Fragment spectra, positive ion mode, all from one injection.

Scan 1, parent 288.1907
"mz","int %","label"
"84.081","16","C5H10N+"
"86.097","100","C5H12N+"
"110.072","16","C5H8N3+"
"112.086","4",""
"116.070","7","C5H10NO2+"
"129.102","7","C6H13N2O+"
"138.091","4","C8H12NO+"
"141.104","4",""
"143.116","6",""
"173.127","5",""
"175.110","10","C10H13N3+•"
"183.120","4",""
"185.163","10",""
"215.137","4",""
Annotation: Tentative composition C13H26N3O4+. Likely class: Carboxylic acids and derivatives. RT = 1.2 min

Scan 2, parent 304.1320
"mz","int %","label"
"84.044","30","C4H6NO+"
"84.081","33","C5H10N+"
"86.097","100","C5H12N+"
"110.070","42",""
"127.050","22","C5H7N2O2+"
"127.086","68","C6H11N2O+"
"129.104","62",""
"143.117","15",""
"155.080","22",""
"155.116","17",""
"187.144","58","C9H19N2O2+"
"201.125","26","C12H15N3+•"
"215.083","23",""
"247.111","29","C10H19N2O3S+"
Annotation: Ion C12H22N3O4S+, likely [M+H]+ of C12H21N3O4S; structure open. This scan alone may not settle the call. RT = 1.2 min.
Possible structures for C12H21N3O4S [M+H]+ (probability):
  Gly-Pro-Met, CSCCC(NC(=O)C1CCCN1C(=O)CN)C(=O)O (0.12)
  other (0.88)

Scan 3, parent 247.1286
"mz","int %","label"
"84.045","37","C4H6NO+"
"84.081","29","C5H10N+"
"86.097","100","C5H12N+"
"88.038","21","C3H6NO2+"
"110.024","35","C5H4NO2+"
"110.070","22",""
"120.080","21","C8H10N+"
"129.103","16",""
"132.101","22","C6H14NO2+"
"141.102","45","C7H13N2O+"
"181.095","38",""
"183.113","17","C9H15N2O2+"
"201.121","15",""
"212.089","19",""
Annotation: Tentatively aspartylleucine, CC(C)CC(NC(=O)C(N)CC(=O)O)C(=O)O or a related isomer (C10H18N2O5, [M+H]+). RT = 1.3 min.
Possible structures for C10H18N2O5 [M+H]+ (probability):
  aspartylleucine, CC(C)CC(NC(=O)C(N)CC(=O)O)C(=O)O (0.56)
  Asp-Ile, CCC(C)C(NC(=O)C(N)CC(=O)O)C(=O)O (0.04)
  other (0.40)

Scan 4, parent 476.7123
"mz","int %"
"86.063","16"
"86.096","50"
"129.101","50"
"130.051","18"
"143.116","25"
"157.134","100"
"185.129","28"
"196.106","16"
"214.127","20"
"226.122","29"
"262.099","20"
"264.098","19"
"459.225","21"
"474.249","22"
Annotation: Small ions: 130.051 C5H8NO3+, 86.096 C5H12N+. RT = 1.3 min

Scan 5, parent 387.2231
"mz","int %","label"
"84.045","34","C4H6NO+"
"84.081","8","C5H10N+"
"86.060","11","C4H8NO+"
"86.096","23","C5H12N+"
"101.072","8",""
"102.057","15",""
"128.107","7","C7H14NO+"
"129.102","16","C6H13N2O+"
"148.061","17","C5H10NO4+"
"173.128","51","C8H17N2O2+"
"187.108","100","C8H15N2O3+"
"197.125","17","C5H17N4O4+"
"209.091","8","C10H13N2O3+"
"215.136","15",""
Annotation: Tentative composition C17H31N4O6+. RT = 1.3 min

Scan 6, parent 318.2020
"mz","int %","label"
"84.045","8","C4H6NO+"
"84.081","13","C5H10N+"
"86.097","100","C5H12N+"
"110.070","13","C5H8N3+"
"127.087","7","C6H11N2O+"
"129.102","10","C6H13N2O+"
"130.108","5",""
"143.117","10","C7H15N2O+"
"146.030","7",""
"171.114","7","C8H15N2O2+"
"173.128","18","C8H17N2O2+"
"185.165","25","C10H21N2O+"
"201.124","11","C9H17N2O3+"
"219.134","6","C9H19N2O4+"
Annotation: Ion C14H28N3O5+, likely [M+H]+ of C14H27N3O5; structure open. RT = 1.3 min.
Possible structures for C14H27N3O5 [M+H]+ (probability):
  Val-Leu-Ser, CC(C)CC(NC(=O)C(N)C(C)C)C(=O)NC(CO)C(=O)O (0.07)
  Leu-Ser-Val, CC(C)CC(N)C(=O)NC(CO)C(=O)NC(C(=O)O)C(C)C (0.04)
  Ser-Leu-Val, CC(C)CC(NC(=O)C(N)CO)C(=O)NC(C(=O)O)C(C)C (0.04)
  Val-Ile-Ser, CCC(C)C(NC(=O)C(N)C(C)C)C(=O)NC(CO)C(=O)O (0.03)
  other (0.82)

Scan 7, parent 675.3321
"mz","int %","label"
"227.102","5","C10H15N2O4+"
"229.120","4",""
"241.127","8","C9H21O7+"
"242.134","4",""
"243.132","5",""
"259.094","7",""
"259.159","4",""
"269.117","4","C17H17O3+"
"270.126","7","C17H18O3+•"
"390.188","4",""
"546.291","5",""
"658.307","15","C27H44N7O12+"
"659.309","7",""
"675.331","100","C27H47N8O12+ precursor"
Annotation: Ion C27H47N8O12+, likely [M+H]+ of C27H46N8O12; structure open. This scan alone may not settle the call. RT = 1.3 min.
Possible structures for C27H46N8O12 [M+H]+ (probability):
  CC(C)CC(NC(=O)C(CCC(=O)O)NC(=O)C(N)CCCN=C(N)N)C(=O)NC(CCC(=O)O)C(=O)NC(CCC(=O)O)C(=O)O (0.12)
  CCC(C)C(NC(=O)C(CCC(=O)O)NC(=O)C(N)CCCNC(=N)N)C(=O)NC(CCC(=O)O)C(=O)NC(CCC(=O)O)C(=O)O (in silico) (0.03)
  other (0.85)

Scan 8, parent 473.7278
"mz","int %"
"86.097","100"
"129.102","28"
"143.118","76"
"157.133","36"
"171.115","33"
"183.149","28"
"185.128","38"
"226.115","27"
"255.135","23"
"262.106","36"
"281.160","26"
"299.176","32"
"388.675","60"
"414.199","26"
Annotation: Small ions: 143.118 C7H15N2O+, 86.097 C5H12N+. RT = 1.3 min

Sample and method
Instrument: maXis
Medium: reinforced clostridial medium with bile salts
Strain: Propionibacterium acnes HL059PA1
Extract: methanol
Time: 72 h anaerobic incubation
Run type: medium control
Method: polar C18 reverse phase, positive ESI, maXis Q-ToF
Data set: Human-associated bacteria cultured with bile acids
